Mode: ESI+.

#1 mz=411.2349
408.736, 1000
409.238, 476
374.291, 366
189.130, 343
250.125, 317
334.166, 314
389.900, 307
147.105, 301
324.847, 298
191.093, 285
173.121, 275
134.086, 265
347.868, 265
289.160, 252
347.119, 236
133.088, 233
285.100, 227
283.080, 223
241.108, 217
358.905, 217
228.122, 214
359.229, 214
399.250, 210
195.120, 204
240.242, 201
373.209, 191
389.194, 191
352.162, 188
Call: Neutral losses: C3H9N to 352.162. No formula scored well. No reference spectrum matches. It comes off at 4.6 min.

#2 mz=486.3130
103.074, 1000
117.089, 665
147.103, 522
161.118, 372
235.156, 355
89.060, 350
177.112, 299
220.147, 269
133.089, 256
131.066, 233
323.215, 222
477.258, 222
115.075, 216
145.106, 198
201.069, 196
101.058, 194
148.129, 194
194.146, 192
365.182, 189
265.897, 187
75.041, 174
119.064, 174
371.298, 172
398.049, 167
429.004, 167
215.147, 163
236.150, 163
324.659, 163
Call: Fragments with one fitting formula: 89.060 C4H9O2+. Often a marker: 89.060 (polyethylene glycol unit); isomers are possible. No formula scored well. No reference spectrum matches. It comes off at 4.7 min.

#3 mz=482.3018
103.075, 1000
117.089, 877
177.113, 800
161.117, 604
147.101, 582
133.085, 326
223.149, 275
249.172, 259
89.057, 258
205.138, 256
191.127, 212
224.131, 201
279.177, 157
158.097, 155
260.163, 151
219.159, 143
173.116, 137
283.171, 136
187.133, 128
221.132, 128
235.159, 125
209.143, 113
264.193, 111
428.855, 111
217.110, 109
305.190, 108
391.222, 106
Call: Best ion formula, uncertain: C22H44NO10+. The call may need more than this one scan. It comes off at 4.8 min.
Fragment ions: 279.177 = C13H27O6+; 260.163 = C16H22NO2+; 224.131 = C12H18NO3+; 223.149 = C17H19+; 221.132 = C17H17+; 219.159 = C11H23O4+; 191.127 = C9H19O4+; 187.133 = C10H19O3+; 177.113 = C8H17O4+; 173.116 = C9H17O3+; 161.117 = C8H17O3+; 158.097 = C11H12N+; 147.101 = C7H15O3+; 133.085 = C6H13O3+; 103.075 = C5H11O2+

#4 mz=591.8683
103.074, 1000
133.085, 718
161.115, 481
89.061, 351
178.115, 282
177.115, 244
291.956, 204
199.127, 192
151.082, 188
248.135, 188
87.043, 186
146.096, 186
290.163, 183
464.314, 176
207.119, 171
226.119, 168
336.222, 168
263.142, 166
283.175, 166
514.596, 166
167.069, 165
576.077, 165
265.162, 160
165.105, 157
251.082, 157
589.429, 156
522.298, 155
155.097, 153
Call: Fragments with one fitting formula: 89.061 C4H9O2+, 87.043 C4H7O2+. Often a marker: 89.061 (polyethylene glycol unit); isomers are possible. No formula scored well. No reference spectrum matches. It comes off at 4.9 min.

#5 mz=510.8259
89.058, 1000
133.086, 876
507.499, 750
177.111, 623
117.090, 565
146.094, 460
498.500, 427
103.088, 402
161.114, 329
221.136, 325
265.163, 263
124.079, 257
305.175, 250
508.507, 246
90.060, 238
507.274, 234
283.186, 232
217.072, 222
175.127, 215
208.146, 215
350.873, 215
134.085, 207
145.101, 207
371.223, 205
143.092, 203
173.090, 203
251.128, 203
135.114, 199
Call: Fragments with one fitting formula: 103.088 C4H11N2O+, 89.058 C4H9O2+. Often a marker: 89.058 (polyethylene glycol unit); isomers are possible. No formula scored well. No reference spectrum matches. It comes off at 5.2 min.

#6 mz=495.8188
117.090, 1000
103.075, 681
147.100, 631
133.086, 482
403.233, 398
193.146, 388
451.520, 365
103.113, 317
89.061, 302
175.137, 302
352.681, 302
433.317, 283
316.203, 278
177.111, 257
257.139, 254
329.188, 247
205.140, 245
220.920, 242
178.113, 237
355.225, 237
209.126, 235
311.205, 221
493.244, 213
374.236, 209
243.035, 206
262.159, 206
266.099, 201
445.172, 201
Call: Fragments with one fitting formula: 103.113 C6H15O+, 89.061 C4H9O2+. Often a marker: 89.061 (polyethylene glycol unit); isomers are possible. No formula scored well. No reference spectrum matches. It comes off at 5.4 min.

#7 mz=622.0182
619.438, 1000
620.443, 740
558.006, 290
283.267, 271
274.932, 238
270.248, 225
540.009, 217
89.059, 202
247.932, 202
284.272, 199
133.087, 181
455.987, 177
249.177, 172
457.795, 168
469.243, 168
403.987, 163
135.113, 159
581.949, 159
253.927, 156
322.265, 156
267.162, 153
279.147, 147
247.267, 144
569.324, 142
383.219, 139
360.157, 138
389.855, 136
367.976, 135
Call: Neutral losses: CH2O2 + H2O to 558.006. Fragments with one fitting formula: 89.059 C4H9O2+. Often a marker: 89.059 (polyethylene glycol unit); isomers are possible. No formula scored well. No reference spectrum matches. It comes off at 6.8 min.

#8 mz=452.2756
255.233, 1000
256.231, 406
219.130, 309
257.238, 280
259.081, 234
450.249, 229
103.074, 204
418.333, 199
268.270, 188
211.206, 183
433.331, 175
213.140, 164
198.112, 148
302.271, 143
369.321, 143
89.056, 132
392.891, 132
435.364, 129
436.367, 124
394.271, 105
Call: Formula candidates: C21H43NO7P+, score 0.11. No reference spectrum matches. It comes off at 7.2 min.

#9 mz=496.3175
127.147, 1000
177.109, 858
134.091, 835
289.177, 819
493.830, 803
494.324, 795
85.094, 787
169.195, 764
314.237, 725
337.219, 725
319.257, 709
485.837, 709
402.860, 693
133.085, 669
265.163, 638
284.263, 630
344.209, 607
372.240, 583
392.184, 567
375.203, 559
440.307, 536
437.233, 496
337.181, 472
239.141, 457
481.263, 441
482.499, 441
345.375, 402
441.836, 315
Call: Fragments with one fitting formula: 169.195 C12H25+, 127.147 C9H19+. No formula scored well. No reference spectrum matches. It comes off at 7.7 min.

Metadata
Source: Homo sapiens
Acquired on: maXis
Preparation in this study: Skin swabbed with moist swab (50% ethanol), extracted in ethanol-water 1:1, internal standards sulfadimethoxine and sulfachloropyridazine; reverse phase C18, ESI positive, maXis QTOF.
Run details: material: facial skin swab; extract: ethanol-water 1:1; method: C18 reverse phase, ESI positive, maXis; clinical group: healthy
Dataset: Shiseido skin samples
Repository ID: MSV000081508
